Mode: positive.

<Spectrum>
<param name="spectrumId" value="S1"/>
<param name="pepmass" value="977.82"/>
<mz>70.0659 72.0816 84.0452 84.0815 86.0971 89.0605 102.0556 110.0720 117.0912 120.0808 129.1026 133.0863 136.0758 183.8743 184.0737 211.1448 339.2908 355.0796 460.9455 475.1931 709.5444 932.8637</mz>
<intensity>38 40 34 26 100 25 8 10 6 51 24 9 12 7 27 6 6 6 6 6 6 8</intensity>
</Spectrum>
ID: By mass alone: 133.0863 C6H13O3+, 117.0912 C6H13O2+, 102.0556 C4H8NO2+, 89.0605 C4H9O2+, 86.0971 C5H12N+, 84.0815 C5H10N+, 84.0452 C4H6NO+, 72.0816 C4H10N+, 70.0659 C4H8N+. No confident formula. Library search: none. tR 11.7 min.

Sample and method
Organism: Nostoc punctiforme
MS platform: Q Exactive
Study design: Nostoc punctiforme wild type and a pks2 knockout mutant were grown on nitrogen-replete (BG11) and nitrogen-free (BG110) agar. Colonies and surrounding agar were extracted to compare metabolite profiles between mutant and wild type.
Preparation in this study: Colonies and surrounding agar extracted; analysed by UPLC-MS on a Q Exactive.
Strain: ATCC 29133 (PCC 73102)
Genotype: pks2 knockout
Project: Nostoc punctiforme ATCC 29133
MassIVE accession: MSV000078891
